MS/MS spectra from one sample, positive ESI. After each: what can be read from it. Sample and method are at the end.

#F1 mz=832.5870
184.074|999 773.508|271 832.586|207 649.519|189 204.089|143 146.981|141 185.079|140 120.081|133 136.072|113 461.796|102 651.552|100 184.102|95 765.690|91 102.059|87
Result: Tentative composition C48H83NO8P+. It comes off at 726 s.

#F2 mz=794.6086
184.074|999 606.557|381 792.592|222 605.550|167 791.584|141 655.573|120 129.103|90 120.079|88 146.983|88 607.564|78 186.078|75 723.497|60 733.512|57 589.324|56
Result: Fragments: 605.550 C39H73O4+, 146.983 C4H4O4P+. Tentatively the lipid PC O-38:5 (C46H84NO7P, [M+H]+). It comes off at 726 s.

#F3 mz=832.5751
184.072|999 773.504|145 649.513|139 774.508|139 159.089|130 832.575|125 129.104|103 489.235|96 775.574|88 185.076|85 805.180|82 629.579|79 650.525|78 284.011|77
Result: Precursor loses C3H9N to 773.504. Tentatively the lipid PC 40:7 (C48H82NO8P, [M+H]+). A better scan would help confirm this. It comes off at 742 s.

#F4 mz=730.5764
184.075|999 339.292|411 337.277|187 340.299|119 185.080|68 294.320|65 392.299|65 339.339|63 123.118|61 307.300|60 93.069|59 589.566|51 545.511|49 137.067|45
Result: Composition C41H81NO7P+; not identified further. Class: Glycerophospholipids. A better scan would help confirm this. It comes off at 772 s.

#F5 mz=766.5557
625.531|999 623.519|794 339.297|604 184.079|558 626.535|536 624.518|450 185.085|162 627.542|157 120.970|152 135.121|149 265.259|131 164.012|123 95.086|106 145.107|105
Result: Fragments with one fitting formula: 95.086 C7H11+. No formula scored well. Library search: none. It comes off at 787 s.

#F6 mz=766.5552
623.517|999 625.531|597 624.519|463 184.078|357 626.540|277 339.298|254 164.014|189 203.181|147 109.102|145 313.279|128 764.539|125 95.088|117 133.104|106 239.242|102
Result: Tentative composition C40H81NO10P+. A better scan would help confirm this. It comes off at 788 s.

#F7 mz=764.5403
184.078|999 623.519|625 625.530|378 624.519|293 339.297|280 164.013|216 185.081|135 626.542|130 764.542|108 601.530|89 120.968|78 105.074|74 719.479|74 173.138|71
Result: Precursor loses C2H8NO4P to 623.519. Tentative composition C40H79NO10P+. Class: Glycerophospholipids. It comes off at 790 s.

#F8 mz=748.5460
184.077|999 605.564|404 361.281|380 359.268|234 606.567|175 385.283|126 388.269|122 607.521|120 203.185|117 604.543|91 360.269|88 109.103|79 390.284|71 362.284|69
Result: Tentative composition C40H79NO9P+. A better scan would help confirm this. It comes off at 791 s.

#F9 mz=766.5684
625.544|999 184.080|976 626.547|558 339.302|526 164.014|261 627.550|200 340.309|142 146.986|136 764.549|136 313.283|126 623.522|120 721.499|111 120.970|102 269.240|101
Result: No formula scored well. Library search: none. It comes off at 795 s.

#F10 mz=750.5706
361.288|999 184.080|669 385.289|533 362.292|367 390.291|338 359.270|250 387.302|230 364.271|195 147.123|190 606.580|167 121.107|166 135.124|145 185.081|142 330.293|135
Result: Fragments with one fitting formula: 147.123 C5H15N4O+. No formula scored well. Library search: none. It comes off at 796 s.

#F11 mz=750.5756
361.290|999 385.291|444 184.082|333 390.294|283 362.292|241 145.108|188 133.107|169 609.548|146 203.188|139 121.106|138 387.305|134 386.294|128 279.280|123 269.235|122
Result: No formula scored well. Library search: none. It comes off at 798 s.

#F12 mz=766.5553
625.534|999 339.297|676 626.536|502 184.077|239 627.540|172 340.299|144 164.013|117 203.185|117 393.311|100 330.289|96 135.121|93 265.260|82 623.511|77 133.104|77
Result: Precursor loses C2H8NO4P to 625.534. Tentative composition C40H81NO10P+. A better scan would help confirm this. It comes off at 801 s.

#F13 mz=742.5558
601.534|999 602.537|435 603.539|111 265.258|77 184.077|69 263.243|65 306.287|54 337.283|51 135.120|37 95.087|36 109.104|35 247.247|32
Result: Tentative composition C49H76NO2S+. A better scan would help confirm this. It comes off at 806 s.

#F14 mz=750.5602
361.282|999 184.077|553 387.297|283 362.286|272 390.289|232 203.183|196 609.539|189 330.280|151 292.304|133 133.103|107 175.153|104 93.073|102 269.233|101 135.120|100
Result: Precursor loses C2H8NO4P to 609.539. No formula scored well. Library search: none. It comes off at 806 s.

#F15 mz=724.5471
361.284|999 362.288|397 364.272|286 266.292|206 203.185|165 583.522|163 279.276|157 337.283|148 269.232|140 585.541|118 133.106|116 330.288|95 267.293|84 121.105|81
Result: No formula scored well. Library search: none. It comes off at 809 s.

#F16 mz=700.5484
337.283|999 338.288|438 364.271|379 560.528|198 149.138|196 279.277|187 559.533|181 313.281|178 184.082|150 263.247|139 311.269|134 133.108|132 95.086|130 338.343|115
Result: Precursor loses C2H8NO4P to 559.533. Fragments with one fitting formula: 149.138 C5H17N4O+, 95.086 C7H11+. No formula scored well. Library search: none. It comes off at 814 s.

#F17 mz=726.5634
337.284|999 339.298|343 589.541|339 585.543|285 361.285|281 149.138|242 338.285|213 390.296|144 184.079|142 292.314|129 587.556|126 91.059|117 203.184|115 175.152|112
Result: Precursor loses C2H8NO4P to 585.543. Fragments with one fitting formula: 149.138 C5H17N4O+. No formula scored well. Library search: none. It comes off at 816 s.

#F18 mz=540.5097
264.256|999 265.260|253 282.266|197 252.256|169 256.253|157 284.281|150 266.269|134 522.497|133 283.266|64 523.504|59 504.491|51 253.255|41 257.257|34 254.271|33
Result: Precursor loses H2O to 522.497. Formula candidates: C32H66N3O3+, score 0.08. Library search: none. It comes off at 838 s.

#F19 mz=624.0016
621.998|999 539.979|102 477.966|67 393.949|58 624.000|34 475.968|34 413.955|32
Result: Reads as inorganic or metal-containing ion. It comes off at 840 s.

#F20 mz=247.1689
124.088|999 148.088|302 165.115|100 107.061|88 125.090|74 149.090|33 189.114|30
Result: Tentative composition C16H23O2+. It comes off at 974 s.

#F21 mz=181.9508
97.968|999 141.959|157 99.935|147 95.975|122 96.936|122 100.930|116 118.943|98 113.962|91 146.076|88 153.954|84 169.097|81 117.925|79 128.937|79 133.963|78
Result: Reads as inorganic or metal-containing ion. A better scan would help confirm this. It comes off at 988 s.

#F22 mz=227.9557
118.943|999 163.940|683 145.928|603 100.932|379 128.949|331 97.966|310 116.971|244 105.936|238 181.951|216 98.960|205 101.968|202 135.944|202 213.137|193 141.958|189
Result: Precursor loses CH2O2 to 181.951, CH2O2 + H2O to 163.940. No formula scored well. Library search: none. It comes off at 999 s.

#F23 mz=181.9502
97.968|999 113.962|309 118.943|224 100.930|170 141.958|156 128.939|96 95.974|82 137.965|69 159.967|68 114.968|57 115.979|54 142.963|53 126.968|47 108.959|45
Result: Reads as inorganic or metal-containing ion. It comes off at 1021 s.

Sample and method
Source: Homo sapiens
MS platform: maXis
This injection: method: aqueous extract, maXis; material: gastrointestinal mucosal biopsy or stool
Data set: Human dataset
